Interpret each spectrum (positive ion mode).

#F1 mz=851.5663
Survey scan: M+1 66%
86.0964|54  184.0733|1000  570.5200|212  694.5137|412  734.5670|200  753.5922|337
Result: Precursor loses H3PO4 to 753.5922. Fragments with one fitting formula: 86.0964 C5H12N+. RT = 517 s Collision energy 22.5.

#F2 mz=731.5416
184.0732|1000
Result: Best ion formula, uncertain: C40H77NO8P+. The spectrum may be mixed. RT = 513 s Collision energy 22.5.

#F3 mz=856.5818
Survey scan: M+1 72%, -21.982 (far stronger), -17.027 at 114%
86.0966|200 [C5H12N+]  146.9816|248 [C2H5NaO4P+]  184.0733|125  496.4597|78  579.5358|791 [C37H71O4+]  628.5425|79  651.5379|87  673.5158|1000  797.5132|570 [C45H75NaO8P+ (C3H9N lost)]  856.5864|424 [C48H84NNaO8P+ (precursor)]
Result: Tentatively the lipid PC 40:6 (C48H84NO8P, [M+Na]+). This ion alone may not settle the call. RT = 513 s Collision energy 22.5.

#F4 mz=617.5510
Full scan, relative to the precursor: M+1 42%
57.0702|60 [C4H9+]  67.0544|76 [C5H7+]  71.0856|166 [C5H11+]  81.0699|177 [C6H9+]  95.0853|260 [C7H11+]  109.1016|145 [C8H13+]  123.1166|90 [C9H15+]  259.2423|77 [C19H31+]  341.3047|953 [C21H41O3+]  617.5492|1000 [C40H73O4+ (precursor)]
Result: Best ion formula, uncertain: C40H73O4+. This spectrum alone may not be enough to confirm it. RT = 515 s Collision energy 22.5.

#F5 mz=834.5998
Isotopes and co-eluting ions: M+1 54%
184.0732|1000 [C5H15NO4P+]  834.5997|54 [C48H85NO8P+ (precursor)]
Result: Ion C48H85NO8P+, likely [M+H]+ of C48H84NO8P; structure open. Likely class: Glycerophospholipids. RT = 512 s Collision energy 22.5.

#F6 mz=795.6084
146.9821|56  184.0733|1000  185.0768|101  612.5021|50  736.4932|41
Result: Likely the lipid PC O-38:5 (C46H84NO7P, [M+H]+). What was isolated is the M+1 isotope of that ion. RT = 508 s Collision energy 22.5.

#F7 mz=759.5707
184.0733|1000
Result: Likely the lipid PC 34:2 (C42H80NO8P, [M+H]+). What was isolated is the M+1 isotope of that ion. The spectrum may be mixed. RT = 520 s Collision energy 22.5.

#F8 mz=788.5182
120.9662|107  164.0082|362 [C2H8NNaO4P+]  184.0732|338  186.0774|77  341.3049|217 [C21H41O3+]  603.5345|1000  625.5169|83  647.5002|594 [C41H68NaO4+ (C2H8NO4P lost)]  745.4766|219 [C41H71NaO8P+ (C2H5N lost)]  788.5147|250 [C43H76NNaO8P+ (precursor)]
Result: Best ion formula, uncertain: C43H76NNaO8P+. Likely class: Glycerophospholipids. This scan alone may not settle the call. The spectrum may be mixed. RT = 506 s Collision energy 22.5.

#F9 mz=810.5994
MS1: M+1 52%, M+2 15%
184.0732|1000 [C5H15NO4P+]  810.5996|54 [C46H85NO8P+ (precursor)]
Result: Ion C46H85NO8P+, likely [M+H]+ of C46H84NO8P; structure open. RT = 515 s Collision energy 22.5.

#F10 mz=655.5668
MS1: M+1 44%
69.0699|59 [C5H9+]  71.0857|66 [C5H11+]  81.0699|51 [C6H9+]  95.0855|95 [C7H11+]  109.1017|53 [C8H13+]  119.0857|52 [C9H11+]  203.1796|53 [C15H23+]  466.9778|50  577.2688|60  655.5660|1000 [C43H75O4+ (precursor)]
Result: Best ion formula, uncertain: C43H75O4+. RT = 510 s Collision energy 22.5.

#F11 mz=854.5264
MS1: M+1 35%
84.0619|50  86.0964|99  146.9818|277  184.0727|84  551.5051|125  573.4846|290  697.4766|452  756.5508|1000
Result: Precursor loses H3PO4 to 756.5508. Fragments with one fitting formula: 86.0964 C5H12N+. RT = 517 s Collision energy 22.5.

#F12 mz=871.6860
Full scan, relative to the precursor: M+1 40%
184.0733|1000 [C5H15NO4P+]  784.5839|188 [C44H83NO8P+ (C5H13N lost)]
Result: Best ion formula, uncertain: C49H96N2O8P+. RT = 513 s Collision energy 22.5.

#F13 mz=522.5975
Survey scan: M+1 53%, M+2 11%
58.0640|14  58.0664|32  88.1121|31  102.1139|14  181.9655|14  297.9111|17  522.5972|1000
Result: Best ion formula, uncertain: C36H76N+. RT = 506 s Collision energy 22.5.

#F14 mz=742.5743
95.0856|41 [C7H11+]  184.0732|121 [C5H15NO4P+]  339.2890|114 [C21H39O3+]  601.5190|1000 [C39H69O4+ (C3H12NO3P lost)]
Result: Ion C42H81NO7P+, likely [M+H]+ of C42H80NO7P; structure open. Likely class: Glycerophospholipids. The spectrum may be mixed. RT = 508 s Collision energy 22.5.

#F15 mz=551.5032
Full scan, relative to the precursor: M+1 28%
57.0703|68 [C4H9+]  71.0854|66 [C5H11+]  83.0855|60 [C6H11+]  95.0854|81 [C7H11+]  111.1171|66 [C8H15+]  182.0738|66  394.9513|64  468.3003|64  533.7811|62  551.5037|1000 [C35H67O4+ (precursor)]
Result: Best ion formula, uncertain: C35H67O4+. RT = 519 s Collision energy 22.5.

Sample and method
Source: Homo sapiens
Acquired on: Thermo Q Exactive Orbitrap
Study design: Monophasic lipid extraction was characterised in HepG2 cancer cells. Cells were treated with a desaturase inhibitor for 24 h and compared with untreated controls to see changes in lipid families.
Treatment: desaturase inhibitor
Material: HepG2 cells
Method: Reversed phase; Acquity CSH C18 (100 x 2.1mm, 1.7um)
Strain: HepG2
Time: 24 h
Dataset: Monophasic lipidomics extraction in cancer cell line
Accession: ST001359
